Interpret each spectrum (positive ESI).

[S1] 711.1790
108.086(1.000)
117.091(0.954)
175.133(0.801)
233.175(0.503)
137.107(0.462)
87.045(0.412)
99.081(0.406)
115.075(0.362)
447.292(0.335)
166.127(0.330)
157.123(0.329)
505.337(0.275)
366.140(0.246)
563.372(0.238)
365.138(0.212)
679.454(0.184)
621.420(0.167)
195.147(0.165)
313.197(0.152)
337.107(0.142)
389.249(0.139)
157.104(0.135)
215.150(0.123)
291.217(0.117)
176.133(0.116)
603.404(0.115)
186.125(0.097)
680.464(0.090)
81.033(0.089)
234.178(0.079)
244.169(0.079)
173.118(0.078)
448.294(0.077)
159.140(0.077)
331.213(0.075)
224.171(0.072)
Small ions: 87.045 C4H7O2+. No confident formula. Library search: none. Observed at 9.5 min.

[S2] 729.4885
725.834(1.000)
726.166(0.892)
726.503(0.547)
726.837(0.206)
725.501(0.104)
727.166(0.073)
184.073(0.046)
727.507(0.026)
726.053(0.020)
Tentative composition C41H71NaO7P+. Another ion of the same compound would help confirm this. Some main peaks are unassigned, so the spectrum may be mixed. Observed at 9.6 min.

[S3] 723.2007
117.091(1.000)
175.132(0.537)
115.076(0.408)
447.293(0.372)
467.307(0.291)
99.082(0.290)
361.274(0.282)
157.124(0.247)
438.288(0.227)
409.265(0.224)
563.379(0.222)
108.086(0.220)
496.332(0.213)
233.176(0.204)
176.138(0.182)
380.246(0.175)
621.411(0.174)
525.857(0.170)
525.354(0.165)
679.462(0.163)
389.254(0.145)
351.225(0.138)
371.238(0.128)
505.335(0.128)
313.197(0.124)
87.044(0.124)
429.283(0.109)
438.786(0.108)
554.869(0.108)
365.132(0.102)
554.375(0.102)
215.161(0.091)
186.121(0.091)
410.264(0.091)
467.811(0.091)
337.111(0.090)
Small ions: 87.044 C4H7O2+. No confident formula. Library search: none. Observed at 10.1 min.

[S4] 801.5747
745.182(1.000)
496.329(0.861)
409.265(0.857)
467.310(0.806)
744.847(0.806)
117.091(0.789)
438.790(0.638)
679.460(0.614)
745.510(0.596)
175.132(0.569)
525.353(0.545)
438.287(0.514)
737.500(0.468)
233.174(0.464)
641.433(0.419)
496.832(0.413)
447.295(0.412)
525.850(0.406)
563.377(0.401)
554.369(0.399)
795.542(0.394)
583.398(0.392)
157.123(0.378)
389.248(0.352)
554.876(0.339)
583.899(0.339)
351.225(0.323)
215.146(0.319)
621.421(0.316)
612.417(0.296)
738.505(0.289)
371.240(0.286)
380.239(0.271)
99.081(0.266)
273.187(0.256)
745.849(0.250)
Precursor loses C4H8 to 745.510. No confident formula. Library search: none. Observed at 10.1 min.

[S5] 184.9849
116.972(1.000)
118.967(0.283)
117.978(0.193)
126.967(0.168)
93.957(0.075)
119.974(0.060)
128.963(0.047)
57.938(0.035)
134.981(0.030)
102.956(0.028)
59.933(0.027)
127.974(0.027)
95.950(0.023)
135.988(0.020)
Reads as inorganic or metal-containing ion. Observed at 10.5 min.

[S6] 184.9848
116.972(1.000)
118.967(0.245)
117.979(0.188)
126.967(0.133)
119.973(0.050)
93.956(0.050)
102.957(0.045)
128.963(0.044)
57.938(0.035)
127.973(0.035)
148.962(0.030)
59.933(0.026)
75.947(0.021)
Reads as inorganic or metal-containing ion. Observed at 10.6 min.

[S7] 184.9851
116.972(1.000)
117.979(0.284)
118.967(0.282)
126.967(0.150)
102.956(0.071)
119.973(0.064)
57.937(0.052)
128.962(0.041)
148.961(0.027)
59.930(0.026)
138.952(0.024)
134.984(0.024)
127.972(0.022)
Reads as inorganic or metal-containing ion. Observed at 10.7 min.

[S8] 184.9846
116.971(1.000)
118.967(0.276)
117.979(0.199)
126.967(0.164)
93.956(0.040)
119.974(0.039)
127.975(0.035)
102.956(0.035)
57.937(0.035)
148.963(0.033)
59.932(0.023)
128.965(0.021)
Reads as inorganic or metal-containing ion. Observed at 10.7 min.

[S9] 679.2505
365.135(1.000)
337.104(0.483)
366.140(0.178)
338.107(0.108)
Ranked ion formulas (unconfirmed): C29H43O18+ (100% of fragment height). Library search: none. Observed at 11.0 min.

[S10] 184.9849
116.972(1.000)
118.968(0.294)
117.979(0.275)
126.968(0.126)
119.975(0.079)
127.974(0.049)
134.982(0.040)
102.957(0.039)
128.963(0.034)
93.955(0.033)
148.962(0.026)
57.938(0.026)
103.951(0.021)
Reads as inorganic or metal-containing ion. Observed at 11.3 min.

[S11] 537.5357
282.279(1.000) C18H36NO+
283.282(0.223)
299.305(0.203) C18H39N2O+
281.294(0.137) C18H37N2+
381.799(0.058)
426.793(0.044)
300.310(0.043)
336.800(0.040)
537.537(0.036) C34H69N2O2+ precursor
471.795(0.027)
489.802(0.022)
354.809(0.020)
[M+H]+ of C34H68N2O2; a weak lead is N-[2-(hexadecanoylamino)ethyl]hexadecanamide, CCCCCCCCCCCCCCCC(=O)NCCNC(=O)CCCCCCCCCCCCCCC or something close to it. Likely class: Fatty Acyls. This scan alone may not settle the call. Observed at 11.3 min.
Candidates for C34H68N2O2 [M+H]+, with the chance of each: N-[2-(hexadecanoylamino)ethyl]hexadecanamide, CCCCCCCCCCCCCCCC(=O)NCCNC(=O)CCCCCCCCCCCCCCC 53% | other 47%

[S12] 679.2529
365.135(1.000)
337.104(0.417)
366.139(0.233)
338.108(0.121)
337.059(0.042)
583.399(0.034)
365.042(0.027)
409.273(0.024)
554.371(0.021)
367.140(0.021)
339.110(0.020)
Ranked ion formulas (unconfirmed): C40H39O10+ (91% of fragment height). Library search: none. Observed at 11.6 min.

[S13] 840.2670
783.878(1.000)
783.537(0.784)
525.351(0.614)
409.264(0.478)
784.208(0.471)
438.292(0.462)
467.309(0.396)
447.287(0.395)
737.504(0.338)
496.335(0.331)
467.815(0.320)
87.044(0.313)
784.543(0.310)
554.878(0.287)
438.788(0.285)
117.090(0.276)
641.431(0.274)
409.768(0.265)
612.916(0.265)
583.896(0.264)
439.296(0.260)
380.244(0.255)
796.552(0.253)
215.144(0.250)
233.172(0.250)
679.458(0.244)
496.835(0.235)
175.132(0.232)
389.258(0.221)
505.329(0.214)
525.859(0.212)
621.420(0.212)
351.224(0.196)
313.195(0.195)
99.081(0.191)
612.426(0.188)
Precursor loses C4H8 to 784.208. Small ions: 87.044 C4H7O2+. No confident formula. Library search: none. Observed at 11.8 min.

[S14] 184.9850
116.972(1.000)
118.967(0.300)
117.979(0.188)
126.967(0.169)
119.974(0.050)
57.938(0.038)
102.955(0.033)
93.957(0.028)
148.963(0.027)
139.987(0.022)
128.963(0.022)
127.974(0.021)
Reads as inorganic or metal-containing ion. Observed at 11.9 min.

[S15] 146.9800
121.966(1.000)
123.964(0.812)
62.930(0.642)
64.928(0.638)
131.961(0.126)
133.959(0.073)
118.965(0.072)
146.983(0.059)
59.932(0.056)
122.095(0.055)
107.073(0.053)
Reads as inorganic or metal-containing ion. Observed at 12.1 min.

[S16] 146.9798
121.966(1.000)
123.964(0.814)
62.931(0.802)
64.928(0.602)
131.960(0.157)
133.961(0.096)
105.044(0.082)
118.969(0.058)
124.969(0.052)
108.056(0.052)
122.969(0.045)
Reads as inorganic or metal-containing ion. Observed at 12.1 min.

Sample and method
Instrument: maXis
Sample: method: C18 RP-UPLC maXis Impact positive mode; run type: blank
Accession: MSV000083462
